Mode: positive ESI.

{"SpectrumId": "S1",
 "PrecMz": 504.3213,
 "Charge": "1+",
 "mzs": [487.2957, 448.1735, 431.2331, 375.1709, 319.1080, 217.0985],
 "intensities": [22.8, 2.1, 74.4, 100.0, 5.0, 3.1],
 "assignment": ["C29H44O4P+ (loss of NH3)", "", "C25H36O4P+ (loss of C4H11N)", "C21H28O4P+", "C17H20O4P+", ""]}
Annotation: Ion formula probably C29H47NO4P+. (p = 0.59). Retention 313 s.
Chance of each structure for C29H43O4P [M+NH4]+: CC(C)(C)c1cc2c(c(C(C)(C)C)c1)OP(=O)(O)Oc1c(cc(C(C)(C)C)cc1C(C)(C)C)C2, p=0.47; something else, p=0.53

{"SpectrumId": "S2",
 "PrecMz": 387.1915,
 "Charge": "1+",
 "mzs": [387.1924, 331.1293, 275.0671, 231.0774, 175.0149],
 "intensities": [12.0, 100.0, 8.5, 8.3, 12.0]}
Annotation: Losses from the precursor: C4H8 to 331.1293. Candidate ion formulas, none certain: C19H32O6P+ (score 0.20, explains 100%). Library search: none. Retention 284 s.

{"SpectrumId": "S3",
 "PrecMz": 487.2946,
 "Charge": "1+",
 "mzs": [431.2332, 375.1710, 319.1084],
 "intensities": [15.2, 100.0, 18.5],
 "assignment": ["C25H36O4P+ (loss of C4H8)", "C21H28O4P+", "C17H20O4P+"]}
Annotation: [M+H]+ of C29H43O4P; best candidate, uncertain: CC(C)(C)c1cc2c(c(C(C)(C)C)c1)OP(=O)(O)Oc1c(cc(C(C)(C)C)cc1C(C)(C)C)C2. Class: Organic phosphoric acids and derivatives. (p = 0.54). Retention 348 s.
Chance of each structure for C29H43O4P [M+H]+: CC(C)(C)c1cc2c(c(C(C)(C)C)c1)OP(=O)(O)Oc1c(cc(C(C)(C)C)cc1C(C)(C)C)C2, p=0.54; CC(C)(C)c1ccc2c(C(C)(C)C)c1Cc1c(C(C)(C)C)ccc(c1C(C)(C)C)OP(=O)(O)O2, p=0.04; COP1(=O)Oc2c(cc(C(C)(C)C)cc2C(C)(C)C)-c2cc(C(C)(C)C)cc(C(C)(C)C)c2O1, p=0.04; CC(C)(C)c1cc2c(c(C(C)(C)C)c1)Cc1c(cc(C(C)(C)C)cc1C(C)(C)C)OP(=O)(O)O2, p=0.04; something else, p=0.34

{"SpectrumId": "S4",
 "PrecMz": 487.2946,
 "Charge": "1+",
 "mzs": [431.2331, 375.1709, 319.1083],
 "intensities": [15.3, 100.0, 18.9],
 "assignment": ["C25H36O4P+ (loss of C4H8)", "C21H28O4P+", "C17H20O4P+"]}
Annotation: [M+H]+ of C29H43O4P; best candidate, uncertain: CC(C)(C)c1cc2c(c(C(C)(C)C)c1)OP(=O)(O)Oc1c(cc(C(C)(C)C)cc1C(C)(C)C)C2. Class: Organic phosphoric acids and derivatives. (p = 0.54). Retention 356 s.
Chance of each structure for C29H43O4P [M+H]+: CC(C)(C)c1cc2c(c(C(C)(C)C)c1)OP(=O)(O)Oc1c(cc(C(C)(C)C)cc1C(C)(C)C)C2, p=0.54; CC(C)(C)c1ccc2c(C(C)(C)C)c1Cc1c(C(C)(C)C)ccc(c1C(C)(C)C)OP(=O)(O)O2, p=0.04; COP1(=O)Oc2c(cc(C(C)(C)C)cc2C(C)(C)C)-c2cc(C(C)(C)C)cc(C(C)(C)C)c2O1, p=0.04; CC(C)(C)c1cc2c(c(C(C)(C)C)c1)Cc1c(cc(C(C)(C)C)cc1C(C)(C)C)OP(=O)(O)O2, p=0.04; something else, p=0.34

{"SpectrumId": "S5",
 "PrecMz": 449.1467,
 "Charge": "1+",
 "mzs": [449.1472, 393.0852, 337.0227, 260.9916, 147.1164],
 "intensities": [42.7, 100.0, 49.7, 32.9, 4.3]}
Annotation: Losses from the precursor: C4H8 to 393.0852. Candidate ion formulas, none certain: C19H31O8P2+ (score 0.48, explains 100%); C24H27NaO5P+ (score 0.10, explains 100%). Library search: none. Retention 302 s.

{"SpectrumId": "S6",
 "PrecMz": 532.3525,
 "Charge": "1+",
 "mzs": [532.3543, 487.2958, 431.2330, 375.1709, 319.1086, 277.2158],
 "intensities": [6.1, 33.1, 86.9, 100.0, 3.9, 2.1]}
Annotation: Losses from the precursor: C2H7N to 487.2958. Candidate ion formulas, none certain: C31H51NO4P+ (score 0.40, explains 100%). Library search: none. Retention 358 s.

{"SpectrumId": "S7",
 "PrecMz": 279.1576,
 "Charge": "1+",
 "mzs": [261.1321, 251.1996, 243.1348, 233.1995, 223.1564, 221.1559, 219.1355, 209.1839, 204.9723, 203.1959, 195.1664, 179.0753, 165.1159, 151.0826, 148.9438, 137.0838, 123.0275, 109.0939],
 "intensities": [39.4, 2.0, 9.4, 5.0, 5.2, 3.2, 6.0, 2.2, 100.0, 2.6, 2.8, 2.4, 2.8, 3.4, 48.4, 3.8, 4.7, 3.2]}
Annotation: Composition C16H23O4+; not identified further. This scan alone may not settle the call. Much of the strong signal is not assigned to this ion. Retention 352 s.

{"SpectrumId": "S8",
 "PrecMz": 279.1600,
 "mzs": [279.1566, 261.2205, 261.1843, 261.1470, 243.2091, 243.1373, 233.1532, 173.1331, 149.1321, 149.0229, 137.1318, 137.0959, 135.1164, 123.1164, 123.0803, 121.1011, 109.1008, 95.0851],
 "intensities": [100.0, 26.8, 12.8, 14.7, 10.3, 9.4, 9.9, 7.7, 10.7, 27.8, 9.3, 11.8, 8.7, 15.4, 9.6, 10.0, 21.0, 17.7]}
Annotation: By mass alone: 149.1321 C11H17+, 137.1318 C10H17+, 137.0959 C9H13O+, 135.1164 C10H15+, 123.1164 C9H15+, 123.0803 C8H11O+, 121.1011 C9H13+, 109.1008 C8H13+, 95.0851 C7H11+. Formula: undetermined. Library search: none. Retention 300 s.

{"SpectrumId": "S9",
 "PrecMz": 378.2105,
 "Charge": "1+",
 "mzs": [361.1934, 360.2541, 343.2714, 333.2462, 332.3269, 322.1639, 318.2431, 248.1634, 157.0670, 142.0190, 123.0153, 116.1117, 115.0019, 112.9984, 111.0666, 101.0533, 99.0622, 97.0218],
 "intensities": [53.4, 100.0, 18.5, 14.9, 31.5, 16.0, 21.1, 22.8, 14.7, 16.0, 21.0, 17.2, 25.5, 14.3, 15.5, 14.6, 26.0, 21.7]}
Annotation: By mass alone: 115.0019 C4H3O4+, 111.0666 C4H7N4+. Formula: undetermined. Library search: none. Retention 312 s.

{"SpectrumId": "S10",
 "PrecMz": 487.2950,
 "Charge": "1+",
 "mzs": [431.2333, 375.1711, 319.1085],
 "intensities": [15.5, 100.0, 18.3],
 "assignment": ["C25H36O4P+ (loss of C4H8)", "C21H28O4P+", "C17H20O4P+"]}
Annotation: [M+H]+ of C29H43O4P; best candidate, uncertain: CC(C)(C)c1cc2c(c(C(C)(C)C)c1)OP(=O)(O)Oc1c(cc(C(C)(C)C)cc1C(C)(C)C)C2. Class: Organic phosphoric acids and derivatives. (p = 0.54). Retention 338 s.
Chance of each structure for C29H43O4P [M+H]+: CC(C)(C)c1cc2c(c(C(C)(C)C)c1)OP(=O)(O)Oc1c(cc(C(C)(C)C)cc1C(C)(C)C)C2, p=0.54; CC(C)(C)c1ccc2c(C(C)(C)C)c1Cc1c(C(C)(C)C)ccc(c1C(C)(C)C)OP(=O)(O)O2, p=0.04; COP1(=O)Oc2c(cc(C(C)(C)C)cc2C(C)(C)C)-c2cc(C(C)(C)C)cc(C(C)(C)C)c2O1, p=0.04; CC(C)(C)c1cc2c(c(C(C)(C)C)c1)Cc1c(cc(C(C)(C)C)cc1C(C)(C)C)OP(=O)(O)O2, p=0.04; something else, p=0.34

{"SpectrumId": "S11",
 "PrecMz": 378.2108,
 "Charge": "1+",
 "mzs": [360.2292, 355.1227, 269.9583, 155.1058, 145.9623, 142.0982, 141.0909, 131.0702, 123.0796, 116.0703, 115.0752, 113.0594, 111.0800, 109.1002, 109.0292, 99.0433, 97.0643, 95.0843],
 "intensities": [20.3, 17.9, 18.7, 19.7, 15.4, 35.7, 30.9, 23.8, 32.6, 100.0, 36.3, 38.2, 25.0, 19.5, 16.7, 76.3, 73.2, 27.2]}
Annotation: Candidate ion formulas, none certain: C17H32NO8+ (score 0.57, explains 67%). Assuming C17H32NO8+: peaks explained: 155.1058 C9H15O2+, 141.0909 C8H13O2+, 131.0702 C6H11O3+, 123.0796 C8H11O+, 115.0752 C6H11O2+, 113.0594 C6H9O2+, 111.0800 C7H11O+, 109.1002 C8H13+, 99.0433 C5H7O2+, 97.0643 C6H9O+, 95.0843 C7H11+. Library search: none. Retention 292 s.

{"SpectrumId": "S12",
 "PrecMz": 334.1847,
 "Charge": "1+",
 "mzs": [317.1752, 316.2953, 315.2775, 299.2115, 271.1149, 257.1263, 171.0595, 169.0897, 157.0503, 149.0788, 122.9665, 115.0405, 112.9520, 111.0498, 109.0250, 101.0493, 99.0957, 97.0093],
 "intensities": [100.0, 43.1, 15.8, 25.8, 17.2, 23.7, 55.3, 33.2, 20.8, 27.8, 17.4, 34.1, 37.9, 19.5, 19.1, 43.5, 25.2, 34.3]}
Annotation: Composition C15H28NO7+; not identified further. This scan alone may not settle the call. Much of the strong signal is not assigned to this ion. Retention 294 s.

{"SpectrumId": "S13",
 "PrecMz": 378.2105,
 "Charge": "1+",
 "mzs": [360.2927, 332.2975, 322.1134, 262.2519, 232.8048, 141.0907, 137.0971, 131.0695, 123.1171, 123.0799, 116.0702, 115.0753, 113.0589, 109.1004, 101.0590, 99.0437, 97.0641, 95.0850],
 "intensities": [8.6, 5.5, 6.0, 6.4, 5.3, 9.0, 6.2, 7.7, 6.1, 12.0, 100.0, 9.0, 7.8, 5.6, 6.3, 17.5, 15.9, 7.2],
 "assignment": ["", "", "", "", "", "C8H13O2+", "", "C6H11O3+", "C9H15+", "C8H11O+", "", "C6H11O2+", "C6H9O2+", "C8H13+", "C5H9O2+", "C5H7O2+", "C6H9O+", "C7H11+"]}
Annotation: Ion formula probably C17H32NO8+. This spectrum alone may not be enough to confirm it. (p = 0.60). Retention 311 s.

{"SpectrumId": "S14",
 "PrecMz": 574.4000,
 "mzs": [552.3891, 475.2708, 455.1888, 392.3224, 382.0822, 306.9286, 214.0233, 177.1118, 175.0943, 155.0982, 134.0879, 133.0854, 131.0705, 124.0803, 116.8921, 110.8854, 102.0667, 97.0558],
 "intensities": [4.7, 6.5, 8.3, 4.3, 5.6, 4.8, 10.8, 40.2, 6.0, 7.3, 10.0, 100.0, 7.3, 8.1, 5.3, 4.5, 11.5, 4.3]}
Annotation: By mass alone: 133.0854 C6H13O3+. Possible markers: 133.0854 (polyethylene glycol unit). Candidate ion formulas, none certain: C29H62NNaO4PS+ (score 0.18, explains 49%). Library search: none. Retention 359 s.

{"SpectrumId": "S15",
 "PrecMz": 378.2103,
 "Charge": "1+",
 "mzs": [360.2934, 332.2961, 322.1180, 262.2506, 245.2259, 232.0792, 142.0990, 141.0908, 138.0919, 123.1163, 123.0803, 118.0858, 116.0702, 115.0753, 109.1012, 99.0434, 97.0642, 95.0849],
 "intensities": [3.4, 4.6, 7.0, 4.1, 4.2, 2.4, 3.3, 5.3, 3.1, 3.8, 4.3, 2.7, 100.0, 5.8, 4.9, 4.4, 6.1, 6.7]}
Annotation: Candidate ion formulas, none certain: C17H32NO8+ (score 0.69, explains 61%). Assuming C17H32NO8+: fragments: 141.0908 C8H13O2+, 123.0803 C8H11O+, 115.0753 C6H11O2+, 109.1012 C8H13+, 99.0434 C5H7O2+, 97.0642 C6H9O+, 95.0849 C7H11+. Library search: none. Retention 320 s.

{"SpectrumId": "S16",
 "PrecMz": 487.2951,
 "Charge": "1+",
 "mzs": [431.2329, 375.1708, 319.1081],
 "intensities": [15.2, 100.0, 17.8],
 "assignment": ["C25H36O4P+ (loss of C4H8)", "C21H28O4P+", "C17H20O4P+"]}
Annotation: [M+H]+ of C29H43O4P; best candidate, uncertain: CC(C)(C)c1cc2c(c(C(C)(C)C)c1)OP(=O)(O)Oc1c(cc(C(C)(C)C)cc1C(C)(C)C)C2. Class: Organic phosphoric acids and derivatives. (p = 0.53). Retention 299 s.
Chance of each structure for C29H43O4P [M+H]+: CC(C)(C)c1cc2c(c(C(C)(C)C)c1)OP(=O)(O)Oc1c(cc(C(C)(C)C)cc1C(C)(C)C)C2, p=0.53; CC(C)(C)c1ccc2c(C(C)(C)C)c1Cc1c(C(C)(C)C)ccc(c1C(C)(C)C)OP(=O)(O)O2, p=0.04; COP1(=O)Oc2c(cc(C(C)(C)C)cc2C(C)(C)C)-c2cc(C(C)(C)C)cc(C(C)(C)C)c2O1, p=0.04; CC(C)(C)c1cc2c(c(C(C)(C)C)c1)Cc1c(cc(C(C)(C)C)cc1C(C)(C)C)OP(=O)(O)O2, p=0.04; something else, p=0.35

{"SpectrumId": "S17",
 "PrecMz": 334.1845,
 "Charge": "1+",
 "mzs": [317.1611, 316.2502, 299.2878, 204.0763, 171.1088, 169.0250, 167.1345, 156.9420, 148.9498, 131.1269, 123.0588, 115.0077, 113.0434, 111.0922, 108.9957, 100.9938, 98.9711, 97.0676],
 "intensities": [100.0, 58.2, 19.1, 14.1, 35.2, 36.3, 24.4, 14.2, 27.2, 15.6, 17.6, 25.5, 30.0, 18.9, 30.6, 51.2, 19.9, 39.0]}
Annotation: Composition C15H28NO7+; not identified further. This scan alone may not settle the call. Much of the strong signal is not assigned to this ion. Retention 318 s.

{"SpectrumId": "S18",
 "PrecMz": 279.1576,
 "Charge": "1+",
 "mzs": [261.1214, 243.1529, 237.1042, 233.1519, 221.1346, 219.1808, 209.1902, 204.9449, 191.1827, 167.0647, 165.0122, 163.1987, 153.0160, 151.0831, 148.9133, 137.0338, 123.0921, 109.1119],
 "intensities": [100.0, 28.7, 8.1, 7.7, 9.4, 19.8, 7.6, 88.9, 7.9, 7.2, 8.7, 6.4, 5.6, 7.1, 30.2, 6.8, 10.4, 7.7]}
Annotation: Composition C16H23O4+; not identified further. This scan alone may not settle the call. Much of the strong signal is not assigned to this ion. Retention 323 s.

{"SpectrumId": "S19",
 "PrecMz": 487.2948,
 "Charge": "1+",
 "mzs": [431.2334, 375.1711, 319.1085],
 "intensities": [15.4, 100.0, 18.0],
 "assignment": ["C25H36O4P+ (loss of C4H8)", "C21H28O4P+", "C17H20O4P+"]}
Annotation: [M+H]+ of C29H43O4P; best candidate, uncertain: CC(C)(C)c1cc2c(c(C(C)(C)C)c1)OP(=O)(O)Oc1c(cc(C(C)(C)C)cc1C(C)(C)C)C2. Class: Organic phosphoric acids and derivatives. (p = 0.54). Retention 309 s.
Chance of each structure for C29H43O4P [M+H]+: CC(C)(C)c1cc2c(c(C(C)(C)C)c1)OP(=O)(O)Oc1c(cc(C(C)(C)C)cc1C(C)(C)C)C2, p=0.54; CC(C)(C)c1ccc2c(C(C)(C)C)c1Cc1c(C(C)(C)C)ccc(c1C(C)(C)C)OP(=O)(O)O2, p=0.04; COP1(=O)Oc2c(cc(C(C)(C)C)cc2C(C)(C)C)-c2cc(C(C)(C)C)cc(C(C)(C)C)c2O1, p=0.04; CC(C)(C)c1cc2c(c(C(C)(C)C)c1)Cc1c(cc(C(C)(C)C)cc1C(C)(C)C)OP(=O)(O)O2, p=0.04; something else, p=0.34

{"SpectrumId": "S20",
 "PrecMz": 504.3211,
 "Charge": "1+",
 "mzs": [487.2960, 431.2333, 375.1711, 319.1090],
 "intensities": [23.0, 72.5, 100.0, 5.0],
 "assignment": ["C29H44O4P+ (loss of NH3)", "C25H36O4P+ (loss of C4H11N)", "C21H28O4P+", "C17H20O4P+"]}
Annotation: Ion formula probably C29H47NO4P+. (p = 0.59). Retention 333 s.
Chance of each structure for C29H43O4P [M+NH4]+: CC(C)(C)c1cc2c(c(C(C)(C)C)c1)OP(=O)(O)Oc1c(cc(C(C)(C)C)cc1C(C)(C)C)C2, p=0.47; something else, p=0.53

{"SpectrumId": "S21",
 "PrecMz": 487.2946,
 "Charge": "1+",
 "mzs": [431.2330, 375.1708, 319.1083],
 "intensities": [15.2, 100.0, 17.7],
 "assignment": ["C25H36O4P+ (loss of C4H8)", "C21H28O4P+", "C17H20O4P+"]}
Annotation: [M+H]+ of C29H43O4P; best candidate, uncertain: CC(C)(C)c1cc2c(c(C(C)(C)C)c1)OP(=O)(O)Oc1c(cc(C(C)(C)C)cc1C(C)(C)C)C2. Class: Organic phosphoric acids and derivatives. (p = 0.54). Retention 319 s.
Chance of each structure for C29H43O4P [M+H]+: CC(C)(C)c1cc2c(c(C(C)(C)C)c1)OP(=O)(O)Oc1c(cc(C(C)(C)C)cc1C(C)(C)C)C2, p=0.54; CC(C)(C)c1ccc2c(C(C)(C)C)c1Cc1c(C(C)(C)C)ccc(c1C(C)(C)C)OP(=O)(O)O2, p=0.04; COP1(=O)Oc2c(cc(C(C)(C)C)cc2C(C)(C)C)-c2cc(C(C)(C)C)cc(C(C)(C)C)c2O1, p=0.04; CC(C)(C)c1cc2c(c(C(C)(C)C)c1)Cc1c(cc(C(C)(C)C)cc1C(C)(C)C)OP(=O)(O)O2, p=0.04; something else, p=0.34

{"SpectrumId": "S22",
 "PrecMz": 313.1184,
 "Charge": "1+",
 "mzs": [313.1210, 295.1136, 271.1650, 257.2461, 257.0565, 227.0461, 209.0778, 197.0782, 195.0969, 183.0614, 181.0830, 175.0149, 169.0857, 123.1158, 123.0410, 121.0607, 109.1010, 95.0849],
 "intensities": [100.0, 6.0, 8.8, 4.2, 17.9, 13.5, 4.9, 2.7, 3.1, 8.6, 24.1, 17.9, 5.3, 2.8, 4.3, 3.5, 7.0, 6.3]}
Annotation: Losses from the precursor: C4H8 to 257.0565. By mass alone: 169.0857 C9H13O3+, 109.1010 C8H13+, 95.0849 C7H11+. Formula: undetermined. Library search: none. Retention 294 s.

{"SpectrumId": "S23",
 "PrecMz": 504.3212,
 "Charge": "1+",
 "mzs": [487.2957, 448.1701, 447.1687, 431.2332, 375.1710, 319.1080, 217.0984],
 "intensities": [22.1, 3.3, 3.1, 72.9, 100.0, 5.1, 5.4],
 "assignment": ["C29H44O4P+ (loss of NH3)", "", "", "C25H36O4P+ (loss of C4H11N)", "C21H28O4P+", "C17H20O4P+", "C10H18O3P+"]}
Annotation: Ion formula probably C29H47NO4P+. (p = 0.59). Retention 323 s.
Chance of each structure for C29H43O4P [M+NH4]+: CC(C)(C)c1cc2c(c(C(C)(C)C)c1)OP(=O)(O)Oc1c(cc(C(C)(C)C)cc1C(C)(C)C)C2, p=0.47; something else, p=0.53

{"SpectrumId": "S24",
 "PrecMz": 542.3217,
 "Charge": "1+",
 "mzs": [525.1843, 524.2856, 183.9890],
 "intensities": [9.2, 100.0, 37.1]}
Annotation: Ion formula probably C28H49NO7P+. Retention 346 s.

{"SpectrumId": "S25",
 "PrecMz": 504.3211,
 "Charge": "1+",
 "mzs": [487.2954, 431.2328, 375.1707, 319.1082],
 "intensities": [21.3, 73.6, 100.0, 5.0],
 "assignment": ["C29H44O4P+ (loss of NH3)", "C25H36O4P+ (loss of C4H11N)", "C21H28O4P+", "C17H20O4P+"]}
Annotation: Ion formula probably C29H47NO4P+. (p = 0.59). Retention 347 s.
Chance of each structure for C29H43O4P [M+NH4]+: CC(C)(C)c1cc2c(c(C(C)(C)C)c1)OP(=O)(O)Oc1c(cc(C(C)(C)C)cc1C(C)(C)C)C2, p=0.47; something else, p=0.53

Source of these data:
Source: Homo sapiens
Mass spectrometer: LTQ Velos ETD
Sample: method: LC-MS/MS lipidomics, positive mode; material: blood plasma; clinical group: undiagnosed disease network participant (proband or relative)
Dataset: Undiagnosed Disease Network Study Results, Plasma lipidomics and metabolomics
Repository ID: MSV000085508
